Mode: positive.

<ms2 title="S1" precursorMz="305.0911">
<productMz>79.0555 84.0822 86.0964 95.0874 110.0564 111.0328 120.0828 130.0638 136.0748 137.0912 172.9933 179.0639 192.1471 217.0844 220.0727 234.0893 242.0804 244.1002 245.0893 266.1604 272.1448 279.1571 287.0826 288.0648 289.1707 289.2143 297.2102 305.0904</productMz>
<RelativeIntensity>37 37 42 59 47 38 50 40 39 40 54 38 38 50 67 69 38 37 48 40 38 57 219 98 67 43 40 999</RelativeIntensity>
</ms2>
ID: Ion formula probably C18H13N2O3+. It comes off at 228 s.

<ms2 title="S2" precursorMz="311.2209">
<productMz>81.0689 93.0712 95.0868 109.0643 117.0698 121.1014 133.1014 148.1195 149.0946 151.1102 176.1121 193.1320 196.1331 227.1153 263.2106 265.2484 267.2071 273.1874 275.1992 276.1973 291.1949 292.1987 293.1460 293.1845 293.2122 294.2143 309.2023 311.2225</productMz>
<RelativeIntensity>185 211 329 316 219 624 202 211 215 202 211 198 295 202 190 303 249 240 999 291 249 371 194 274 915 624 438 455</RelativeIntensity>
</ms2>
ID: Composition C18H31O4+; not identified further. It comes off at 229 s.

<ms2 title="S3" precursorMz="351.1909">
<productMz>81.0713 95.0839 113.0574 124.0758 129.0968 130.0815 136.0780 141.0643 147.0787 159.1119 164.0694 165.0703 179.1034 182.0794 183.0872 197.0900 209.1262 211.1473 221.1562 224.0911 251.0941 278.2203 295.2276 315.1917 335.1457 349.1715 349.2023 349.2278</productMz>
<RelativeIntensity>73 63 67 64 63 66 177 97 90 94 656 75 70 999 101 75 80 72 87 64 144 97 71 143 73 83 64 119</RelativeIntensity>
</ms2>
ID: C18H27N2O5+; most likely C18H26N2O5 as [M+H]+. No structure assigned. A better scan would help confirm this. Estimated probability 0.73. It comes off at 231 s.
Assigned peaks: 251.0941 C16H13NO2+•; 224.0911 C11H14NO4+; 211.1473 C16H19+; 197.0900 C9H13N2O3+; 183.0872 C9H13NO3+•; 182.0794 C9H12NO3+; 179.1034 C6H15N2O4+; 164.0694 C9H10NO2+; 159.1119 C7H15N2O2+; 141.0643 C6H9N2O2+; 124.0758 C7H10NO+

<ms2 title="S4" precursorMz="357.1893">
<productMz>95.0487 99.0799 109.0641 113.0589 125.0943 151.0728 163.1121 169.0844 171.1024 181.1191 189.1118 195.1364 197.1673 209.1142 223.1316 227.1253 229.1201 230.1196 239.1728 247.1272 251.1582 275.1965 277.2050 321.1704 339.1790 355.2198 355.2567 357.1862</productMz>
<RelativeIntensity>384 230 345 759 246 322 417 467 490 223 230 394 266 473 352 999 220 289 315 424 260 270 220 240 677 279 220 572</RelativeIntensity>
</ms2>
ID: Losses from the precursor: H2O to 339.1790, 2 H2O to 321.1704, C6H10O5 to 195.1364. Fragments with one fitting formula: 163.1121 C11H15O+. It comes off at 235 s.

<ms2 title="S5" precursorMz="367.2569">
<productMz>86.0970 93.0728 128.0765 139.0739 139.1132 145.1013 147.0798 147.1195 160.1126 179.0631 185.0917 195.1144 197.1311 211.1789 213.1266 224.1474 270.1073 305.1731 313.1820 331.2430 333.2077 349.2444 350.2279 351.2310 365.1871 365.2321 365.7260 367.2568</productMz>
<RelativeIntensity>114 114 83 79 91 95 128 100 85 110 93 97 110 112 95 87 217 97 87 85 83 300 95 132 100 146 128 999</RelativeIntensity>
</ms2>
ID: Fragments with one fitting formula: 160.1126 C11H14N+, 145.1013 C11H13+, 86.0970 C5H12N+. It comes off at 238 s.

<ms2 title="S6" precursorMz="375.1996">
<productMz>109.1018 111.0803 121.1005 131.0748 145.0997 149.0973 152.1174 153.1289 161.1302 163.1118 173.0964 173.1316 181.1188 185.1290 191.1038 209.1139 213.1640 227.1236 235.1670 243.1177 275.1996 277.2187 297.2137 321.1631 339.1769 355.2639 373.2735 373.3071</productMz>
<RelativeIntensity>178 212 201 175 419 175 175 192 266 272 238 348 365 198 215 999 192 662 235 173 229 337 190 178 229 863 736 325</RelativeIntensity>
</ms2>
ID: Ion formula probably C18H31O8+. Some main peaks are unassigned, so the spectrum may be mixed. It comes off at 249 s.

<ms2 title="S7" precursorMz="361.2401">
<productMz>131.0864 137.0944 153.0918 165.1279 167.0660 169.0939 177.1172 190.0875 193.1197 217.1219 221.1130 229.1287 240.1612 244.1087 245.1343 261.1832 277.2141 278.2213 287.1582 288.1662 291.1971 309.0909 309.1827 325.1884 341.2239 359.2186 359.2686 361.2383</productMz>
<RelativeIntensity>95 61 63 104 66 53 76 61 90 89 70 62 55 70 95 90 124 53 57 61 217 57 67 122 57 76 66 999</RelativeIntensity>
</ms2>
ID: Fragments with one fitting formula: 165.1279 C11H17O+, 153.0918 C9H13O2+. It comes off at 252 s.

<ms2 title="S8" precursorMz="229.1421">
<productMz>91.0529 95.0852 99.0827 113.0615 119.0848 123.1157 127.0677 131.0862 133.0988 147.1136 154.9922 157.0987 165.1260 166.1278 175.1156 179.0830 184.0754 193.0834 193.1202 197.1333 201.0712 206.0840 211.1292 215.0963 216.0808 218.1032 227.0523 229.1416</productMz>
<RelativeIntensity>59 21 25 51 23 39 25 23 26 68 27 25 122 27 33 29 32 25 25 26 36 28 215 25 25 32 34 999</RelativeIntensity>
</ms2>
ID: Ion formula probably C12H21O4+. It comes off at 258 s.

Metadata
Organism or sample type: Mus musculus
MS platform: maXis
Preparation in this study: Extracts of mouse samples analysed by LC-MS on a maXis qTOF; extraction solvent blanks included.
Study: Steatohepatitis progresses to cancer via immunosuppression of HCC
Tags: HCC, NAFLD, NASH
